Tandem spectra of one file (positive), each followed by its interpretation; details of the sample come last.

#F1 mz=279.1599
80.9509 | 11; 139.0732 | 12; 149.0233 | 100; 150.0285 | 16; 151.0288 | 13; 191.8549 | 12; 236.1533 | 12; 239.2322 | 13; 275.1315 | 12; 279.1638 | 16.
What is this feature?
Ion C16H23O4+, likely [M+H]+ of C16H22O4; structure open. Eluted at 9.0 min.

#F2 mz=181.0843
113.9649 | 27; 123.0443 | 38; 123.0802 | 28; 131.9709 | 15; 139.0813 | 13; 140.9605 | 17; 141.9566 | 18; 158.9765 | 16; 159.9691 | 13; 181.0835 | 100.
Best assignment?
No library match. No confident formula. Eluted at 9.1 min.

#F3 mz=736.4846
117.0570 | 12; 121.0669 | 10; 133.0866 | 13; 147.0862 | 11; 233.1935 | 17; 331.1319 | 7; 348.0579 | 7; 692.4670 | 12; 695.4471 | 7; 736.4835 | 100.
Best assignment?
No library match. No confident formula. Eluted at 9.2 min.

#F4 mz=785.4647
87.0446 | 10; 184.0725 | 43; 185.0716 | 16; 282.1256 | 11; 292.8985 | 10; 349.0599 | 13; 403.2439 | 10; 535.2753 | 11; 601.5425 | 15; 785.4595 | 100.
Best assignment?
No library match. No confident formula. Eluted at 9.3 min.

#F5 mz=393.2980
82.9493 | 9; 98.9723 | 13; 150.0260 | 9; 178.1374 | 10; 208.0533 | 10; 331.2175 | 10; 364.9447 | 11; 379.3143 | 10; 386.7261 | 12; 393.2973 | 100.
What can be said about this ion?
Ion formula probably C24H41O4+. A better scan would help confirm this. Eluted at 9.5 min.

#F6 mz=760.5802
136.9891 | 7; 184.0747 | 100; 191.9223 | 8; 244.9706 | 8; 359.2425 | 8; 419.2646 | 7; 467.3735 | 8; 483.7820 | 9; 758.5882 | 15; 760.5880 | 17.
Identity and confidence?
Ion C42H83NO8P+, likely [M+H]+ of C42H82NO8P; structure open. A better scan would help confirm this. Eluted at 9.7 min.
Annotated peaks: 184.0747: C12H10NO+ | 467.3735: C28H51O5+ | 760.5880: precursor

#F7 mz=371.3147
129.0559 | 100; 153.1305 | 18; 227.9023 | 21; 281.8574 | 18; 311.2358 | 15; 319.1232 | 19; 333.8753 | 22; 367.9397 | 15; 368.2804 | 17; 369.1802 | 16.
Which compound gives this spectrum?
Ion formula probably C22H43O4+. A better scan would help confirm this. Some main peaks are unassigned, so the spectrum may be mixed. Eluted at 9.9 min.

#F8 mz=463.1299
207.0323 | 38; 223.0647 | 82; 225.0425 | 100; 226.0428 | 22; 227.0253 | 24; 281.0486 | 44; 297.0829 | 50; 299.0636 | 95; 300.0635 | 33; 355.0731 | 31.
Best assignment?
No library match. No confident formula. Eluted at 10.1 min.

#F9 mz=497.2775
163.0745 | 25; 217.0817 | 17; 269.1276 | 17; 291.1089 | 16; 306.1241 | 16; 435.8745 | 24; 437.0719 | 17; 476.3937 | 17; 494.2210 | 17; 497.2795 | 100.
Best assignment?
Ion formula probably C28H43NaO4P+. This ion alone may not settle the call. Eluted at 10.4 min.

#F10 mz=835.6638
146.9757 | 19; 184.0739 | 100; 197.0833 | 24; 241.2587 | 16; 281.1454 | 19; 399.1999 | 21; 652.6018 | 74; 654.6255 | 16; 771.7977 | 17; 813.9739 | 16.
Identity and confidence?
The ion is C47H93N2NaO6P+. This ion alone may not settle the call. Eluted at 10.7 min.

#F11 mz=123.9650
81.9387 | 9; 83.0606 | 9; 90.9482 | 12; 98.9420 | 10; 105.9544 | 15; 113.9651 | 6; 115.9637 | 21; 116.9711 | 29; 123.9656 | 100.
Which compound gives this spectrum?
Likely inorganic or metal-containing ion. Eluted at 10.8 min.

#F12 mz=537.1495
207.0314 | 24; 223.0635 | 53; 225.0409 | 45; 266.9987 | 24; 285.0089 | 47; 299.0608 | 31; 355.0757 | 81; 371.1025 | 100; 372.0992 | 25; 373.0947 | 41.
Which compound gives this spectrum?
Likely siloxane background ion. Eluted at 11.0 min.

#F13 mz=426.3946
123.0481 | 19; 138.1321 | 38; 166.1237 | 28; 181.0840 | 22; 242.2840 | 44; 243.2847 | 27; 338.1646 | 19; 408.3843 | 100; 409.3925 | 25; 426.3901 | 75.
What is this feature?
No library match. No confident formula. Neutral losses: H2O to 408.3843. Eluted at 11.3 min.

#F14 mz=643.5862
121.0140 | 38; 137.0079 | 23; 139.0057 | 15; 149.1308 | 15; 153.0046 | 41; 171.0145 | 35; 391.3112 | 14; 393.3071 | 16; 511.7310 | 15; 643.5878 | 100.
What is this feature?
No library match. No confident formula. Eluted at 11.8 min.

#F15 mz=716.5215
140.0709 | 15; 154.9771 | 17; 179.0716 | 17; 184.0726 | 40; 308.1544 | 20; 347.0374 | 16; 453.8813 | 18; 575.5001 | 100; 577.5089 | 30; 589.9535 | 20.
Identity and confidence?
Ion formula probably C39H75NO8P+. Eluted at 12.2 min.

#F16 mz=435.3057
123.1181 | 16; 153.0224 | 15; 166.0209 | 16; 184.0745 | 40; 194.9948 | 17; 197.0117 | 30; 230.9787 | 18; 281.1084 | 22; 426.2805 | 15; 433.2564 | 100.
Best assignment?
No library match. No confident formula. Eluted at 12.4 min.

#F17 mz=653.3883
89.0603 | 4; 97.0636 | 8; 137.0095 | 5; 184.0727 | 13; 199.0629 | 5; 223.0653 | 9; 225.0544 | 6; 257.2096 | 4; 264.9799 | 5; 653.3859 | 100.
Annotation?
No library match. No confident formula. Eluted at 12.6 min.

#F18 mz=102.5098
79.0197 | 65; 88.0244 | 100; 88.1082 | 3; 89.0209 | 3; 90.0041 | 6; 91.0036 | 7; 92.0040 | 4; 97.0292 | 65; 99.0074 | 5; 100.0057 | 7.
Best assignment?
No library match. No confident formula. Eluted at 13.3 min.

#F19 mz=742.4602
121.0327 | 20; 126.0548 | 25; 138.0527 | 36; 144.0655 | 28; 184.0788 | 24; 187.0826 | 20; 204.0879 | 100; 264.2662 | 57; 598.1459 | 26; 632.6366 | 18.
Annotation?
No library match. No confident formula. Eluted at 13.3 min.

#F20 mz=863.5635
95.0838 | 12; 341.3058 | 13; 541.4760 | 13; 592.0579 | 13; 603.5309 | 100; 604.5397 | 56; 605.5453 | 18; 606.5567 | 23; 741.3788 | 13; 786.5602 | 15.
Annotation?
Ion formula probably C45H84O13P+. Eluted at 13.3 min.

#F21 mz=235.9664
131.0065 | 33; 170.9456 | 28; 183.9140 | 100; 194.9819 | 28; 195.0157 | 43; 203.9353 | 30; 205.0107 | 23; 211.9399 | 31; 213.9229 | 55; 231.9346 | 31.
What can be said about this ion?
Likely inorganic or metal-containing ion. Eluted at 13.9 min.

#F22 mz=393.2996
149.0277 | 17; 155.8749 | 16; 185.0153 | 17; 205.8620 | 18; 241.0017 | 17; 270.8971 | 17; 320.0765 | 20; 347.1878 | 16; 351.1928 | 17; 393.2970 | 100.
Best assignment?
Ion formula probably C22H42NaO4+. This ion alone may not settle the call. Some main peaks are unassigned, so the spectrum may be mixed. Eluted at 14.8 min.

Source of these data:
Instrument: maXis 4G
This injection: run type: blank
Study: Nobel twin study blood plasma
